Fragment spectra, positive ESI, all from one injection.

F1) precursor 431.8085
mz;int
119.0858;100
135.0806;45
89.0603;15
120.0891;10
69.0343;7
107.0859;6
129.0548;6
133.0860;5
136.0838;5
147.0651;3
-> Low-mass fragments fit 119.0858 C9H11+, 107.0859 C8H11+, 89.0603 C4H9O2+, 69.0343 C4H5O+. Possible markers: 89.0603 (polyethylene glycol unit). tR 1257 s.

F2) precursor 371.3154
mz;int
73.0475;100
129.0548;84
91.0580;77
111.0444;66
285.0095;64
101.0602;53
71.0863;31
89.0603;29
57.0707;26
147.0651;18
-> Low-mass fragments fit 111.0444 C6H7O2+, 101.0602 C5H9O2+, 89.0603 C4H9O2+, 71.0863 C5H11+, 57.0707 C4H9+. Possible markers: 89.0603 (polyethylene glycol unit). tR 1252 s.

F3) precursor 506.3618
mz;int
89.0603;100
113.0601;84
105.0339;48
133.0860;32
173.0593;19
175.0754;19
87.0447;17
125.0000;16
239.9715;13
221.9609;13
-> Low-mass fragments fit 113.0601 C6H9O2+, 89.0603 C4H9O2+, 87.0447 C4H7O2+. Possible markers: 89.0603 (polyethylene glycol unit). tR 1259 s.

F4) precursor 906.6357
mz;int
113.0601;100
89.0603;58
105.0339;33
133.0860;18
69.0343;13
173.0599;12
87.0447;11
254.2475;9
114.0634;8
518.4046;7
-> Low-mass fragments fit 113.0601 C6H9O2+, 89.0603 C4H9O2+, 87.0447 C4H7O2+, 69.0343 C4H5O+. Possible markers: 89.0603 (polyethylene glycol unit). tR 1260 s.

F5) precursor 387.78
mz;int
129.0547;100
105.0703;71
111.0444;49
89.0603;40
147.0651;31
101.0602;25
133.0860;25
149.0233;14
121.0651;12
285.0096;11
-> Likely siloxane background ion. This scan alone may not settle the call. Confidence 0.93. tR 1256 s.

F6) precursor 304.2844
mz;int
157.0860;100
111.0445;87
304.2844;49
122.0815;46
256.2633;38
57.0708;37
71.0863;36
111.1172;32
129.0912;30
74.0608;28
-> Low-mass fragments fit 122.0815 C4H12NO3+, 74.0608 C3H8NO+, 71.0863 C5H11+, 57.0708 C4H9+. tR 1254 s.

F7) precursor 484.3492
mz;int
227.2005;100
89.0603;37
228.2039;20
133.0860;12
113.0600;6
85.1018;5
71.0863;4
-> Low-mass fragments fit 113.0600 C6H9O2+, 89.0603 C4H9O2+. Possible markers: 89.0603 (polyethylene glycol unit). tR 1252 s.

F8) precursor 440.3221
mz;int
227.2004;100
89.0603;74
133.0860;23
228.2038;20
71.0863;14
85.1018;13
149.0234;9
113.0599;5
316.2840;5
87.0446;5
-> Low-mass fragments fit 113.0599 C6H9O2+, 89.0603 C4H9O2+, 85.1018 C6H13+, 71.0863 C5H11+. Possible markers: 89.0603 (polyethylene glycol unit). tR 1264 s.

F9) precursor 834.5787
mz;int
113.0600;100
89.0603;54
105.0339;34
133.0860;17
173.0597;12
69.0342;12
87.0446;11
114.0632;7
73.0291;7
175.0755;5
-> Low-mass fragments fit 113.0600 C6H9O2+, 89.0603 C4H9O2+, 87.0446 C4H7O2+, 73.0291 C3H5O2+, 69.0342 C4H5O+. Possible markers: 89.0603 (polyethylene glycol unit). tR 1260 s.

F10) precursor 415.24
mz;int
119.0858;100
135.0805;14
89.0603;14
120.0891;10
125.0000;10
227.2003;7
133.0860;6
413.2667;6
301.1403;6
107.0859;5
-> Low-mass fragments fit 119.0858 C9H11+, 89.0603 C4H9O2+. tR 1261 s.

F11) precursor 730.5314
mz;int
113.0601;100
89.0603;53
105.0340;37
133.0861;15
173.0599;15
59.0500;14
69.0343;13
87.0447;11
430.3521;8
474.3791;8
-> Low-mass fragments fit 113.0601 C6H9O2+, 89.0603 C4H9O2+, 87.0447 C4H7O2+, 69.0343 C4H5O+, 59.0500 C3H7O+. Possible markers: 89.0603 (polyethylene glycol unit). tR 1255 s.

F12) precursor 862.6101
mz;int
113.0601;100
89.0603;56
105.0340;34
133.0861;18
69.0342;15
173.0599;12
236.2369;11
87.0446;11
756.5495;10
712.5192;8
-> Low-mass fragments fit 113.0601 C6H9O2+, 89.0603 C4H9O2+, 87.0446 C4H7O2+, 69.0342 C4H5O+. Possible markers: 89.0603 (polyethylene glycol unit). tR 1253 s.

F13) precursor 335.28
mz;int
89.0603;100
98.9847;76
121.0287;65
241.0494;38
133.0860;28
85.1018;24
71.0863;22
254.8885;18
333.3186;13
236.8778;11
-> Low-mass fragments fit 89.0603 C4H9O2+, 85.1018 C6H13+, 71.0863 C5H11+. Possible markers: 89.0603 (polyethylene glycol unit). tR 1261 s.

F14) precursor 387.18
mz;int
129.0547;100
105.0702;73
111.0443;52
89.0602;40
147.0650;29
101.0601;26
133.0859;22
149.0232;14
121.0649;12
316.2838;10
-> Low-mass fragments fit 111.0443 C6H7O2+, 105.0702 C8H9+, 101.0601 C5H9O2+, 89.0602 C4H9O2+. Possible markers: 89.0602 (polyethylene glycol unit). tR 1259 s.

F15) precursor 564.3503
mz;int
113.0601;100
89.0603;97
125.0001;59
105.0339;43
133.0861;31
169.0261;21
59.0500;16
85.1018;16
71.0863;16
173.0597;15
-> Low-mass fragments fit 113.0601 C6H9O2+, 89.0603 C4H9O2+, 85.1018 C6H13+, 71.0863 C5H11+, 59.0500 C3H7O+. Possible markers: 89.0603 (polyethylene glycol unit). tR 1255 s.

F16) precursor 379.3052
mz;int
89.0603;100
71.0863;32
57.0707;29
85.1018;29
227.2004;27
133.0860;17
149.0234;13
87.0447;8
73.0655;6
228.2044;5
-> Low-mass fragments fit 89.0603 C4H9O2+, 87.0447 C4H7O2+, 85.1018 C6H13+, 73.0655 C4H9O+, 71.0863 C5H11+, 57.0707 C4H9+. Possible markers: 89.0603 (polyethylene glycol unit). tR 1263 s.

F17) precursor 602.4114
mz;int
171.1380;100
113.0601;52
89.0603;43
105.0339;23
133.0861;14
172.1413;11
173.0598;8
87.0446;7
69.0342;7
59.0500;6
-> Low-mass fragments fit 113.0601 C6H9O2+, 89.0603 C4H9O2+, 87.0446 C4H7O2+, 69.0342 C4H5O+, 59.0500 C3H7O+. Possible markers: 89.0603 (polyethylene glycol unit). tR 1258 s.

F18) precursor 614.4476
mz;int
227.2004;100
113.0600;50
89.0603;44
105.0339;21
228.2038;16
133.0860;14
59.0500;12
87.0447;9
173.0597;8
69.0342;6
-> Low-mass fragments fit 113.0600 C6H9O2+, 89.0603 C4H9O2+, 87.0447 C4H7O2+, 69.0342 C4H5O+, 59.0500 C3H7O+. Possible markers: 89.0603 (polyethylene glycol unit). tR 1252 s.

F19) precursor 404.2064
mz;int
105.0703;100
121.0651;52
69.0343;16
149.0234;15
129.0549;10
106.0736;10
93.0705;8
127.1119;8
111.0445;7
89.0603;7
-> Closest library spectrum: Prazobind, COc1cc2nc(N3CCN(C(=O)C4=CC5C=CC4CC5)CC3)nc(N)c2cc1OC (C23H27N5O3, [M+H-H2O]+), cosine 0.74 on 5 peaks; too weak to name it. Low-mass fragments fit 129.0549 C6H9O3+, 121.0651 C8H9O+, 111.0445 C6H7O2+, 105.0703 C8H9+, 93.0705 C7H9+, 89.0603 C4H9O2+, 69.0343 C4H5O+. tR 1257 s.

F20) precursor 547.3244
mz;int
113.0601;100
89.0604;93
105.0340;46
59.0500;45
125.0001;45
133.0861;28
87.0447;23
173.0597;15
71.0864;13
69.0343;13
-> Low-mass fragments fit 113.0601 C6H9O2+, 89.0604 C4H9O2+, 87.0447 C4H7O2+, 71.0864 C5H11+, 69.0343 C4H5O+, 59.0500 C3H7O+. Possible markers: 89.0604 (polyethylene glycol unit). tR 1257 s.

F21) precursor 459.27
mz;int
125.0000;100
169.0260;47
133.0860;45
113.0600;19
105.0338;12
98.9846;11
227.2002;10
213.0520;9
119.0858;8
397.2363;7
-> Low-mass fragments fit 119.0858 C9H11+, 113.0600 C6H9O2+. tR 1264 s.

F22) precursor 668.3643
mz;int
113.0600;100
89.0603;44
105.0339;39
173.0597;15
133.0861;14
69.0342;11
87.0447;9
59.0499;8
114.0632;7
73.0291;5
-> Low-mass fragments fit 113.0600 C6H9O2+, 89.0603 C4H9O2+, 87.0447 C4H7O2+, 73.0291 C3H5O2+, 69.0342 C4H5O+, 59.0499 C3H7O+. Possible markers: 89.0603 (polyethylene glycol unit). tR 1262 s.

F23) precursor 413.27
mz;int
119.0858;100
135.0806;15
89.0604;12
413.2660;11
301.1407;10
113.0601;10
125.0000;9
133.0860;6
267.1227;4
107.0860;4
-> Low-mass fragments fit 119.0858 C9H11+, 113.0601 C6H9O2+, 89.0604 C4H9O2+. tR 1258 s.

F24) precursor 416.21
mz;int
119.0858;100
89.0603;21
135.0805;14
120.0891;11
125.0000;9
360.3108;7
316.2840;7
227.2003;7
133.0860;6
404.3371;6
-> Low-mass fragments fit 119.0858 C9H11+, 89.0603 C4H9O2+. Possible markers: 89.0603 (polyethylene glycol unit). tR 1256 s.

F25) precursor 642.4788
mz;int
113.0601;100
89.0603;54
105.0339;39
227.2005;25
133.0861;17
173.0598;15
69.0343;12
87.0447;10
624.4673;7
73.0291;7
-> Low-mass fragments fit 113.0601 C6H9O2+, 89.0603 C4H9O2+, 87.0447 C4H7O2+, 73.0291 C3H5O2+, 69.0343 C4H5O+. Possible markers: 89.0603 (polyethylene glycol unit). tR 1255 s.

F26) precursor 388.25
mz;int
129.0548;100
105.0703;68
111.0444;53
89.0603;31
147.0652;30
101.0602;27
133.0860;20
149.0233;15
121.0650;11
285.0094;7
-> Likely siloxane background ion. This scan alone may not settle the call. Confidence 0.93. tR 1254 s.

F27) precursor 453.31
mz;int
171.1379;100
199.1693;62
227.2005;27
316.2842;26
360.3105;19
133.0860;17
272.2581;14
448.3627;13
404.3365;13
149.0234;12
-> Unassigned. tR 1256 s.

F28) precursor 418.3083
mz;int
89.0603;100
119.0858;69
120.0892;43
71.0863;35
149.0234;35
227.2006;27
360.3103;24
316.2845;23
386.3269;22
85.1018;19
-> Low-mass fragments fit 119.0858 C9H11+, 89.0603 C4H9O2+, 85.1018 C6H13+, 71.0863 C5H11+. Possible markers: 89.0603 (polyethylene glycol unit). tR 1253 s.

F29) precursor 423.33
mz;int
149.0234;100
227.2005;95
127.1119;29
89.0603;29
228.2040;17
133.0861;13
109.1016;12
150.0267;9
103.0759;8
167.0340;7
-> Low-mass fragments fit 109.1016 C8H13+, 103.0759 C5H11O2+, 89.0603 C4H9O2+. Possible markers: 89.0603 (polyethylene glycol unit). tR 1262 s.

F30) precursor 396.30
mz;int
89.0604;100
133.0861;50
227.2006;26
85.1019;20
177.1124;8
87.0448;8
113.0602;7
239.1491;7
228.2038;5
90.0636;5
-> Low-mass fragments fit 113.0602 C6H9O2+, 89.0604 C4H9O2+, 87.0448 C4H7O2+, 85.1019 C6H13+. Possible markers: 89.0604 (polyethylene glycol unit). tR 1255 s.

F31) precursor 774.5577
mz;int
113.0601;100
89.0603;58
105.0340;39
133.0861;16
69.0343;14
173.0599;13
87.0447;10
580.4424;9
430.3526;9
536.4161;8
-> Low-mass fragments fit 113.0601 C6H9O2+, 89.0603 C4H9O2+, 87.0447 C4H7O2+, 69.0343 C4H5O+. Possible markers: 89.0603 (polyethylene glycol unit). tR 1253 s.

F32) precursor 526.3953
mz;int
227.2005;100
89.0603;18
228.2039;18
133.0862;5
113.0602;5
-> Low-mass fragments fit 113.0602 C6H9O2+, 89.0603 C4H9O2+. Possible markers: 89.0603 (polyethylene glycol unit). tR 1257 s.

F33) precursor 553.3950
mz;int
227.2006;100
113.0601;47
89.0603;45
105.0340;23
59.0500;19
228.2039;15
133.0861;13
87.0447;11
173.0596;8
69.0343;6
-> Low-mass fragments fit 113.0601 C6H9O2+, 89.0603 C4H9O2+, 87.0447 C4H7O2+, 69.0343 C4H5O+, 59.0500 C3H7O+. Possible markers: 89.0603 (polyethylene glycol unit). tR 1253 s.

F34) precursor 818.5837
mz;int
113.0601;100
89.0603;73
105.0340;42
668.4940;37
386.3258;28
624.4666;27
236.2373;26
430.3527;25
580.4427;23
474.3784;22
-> Low-mass fragments fit 113.0601 C6H9O2+, 89.0603 C4H9O2+. Possible markers: 89.0603 (polyethylene glycol unit). tR 1254 s.

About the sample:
Source: Theonella swinhoei
Acquired on: Q Exactive
Preparation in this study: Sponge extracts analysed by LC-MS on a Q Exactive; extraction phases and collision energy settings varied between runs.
Title: Theonella swinhoei (white chemotype)
Accession: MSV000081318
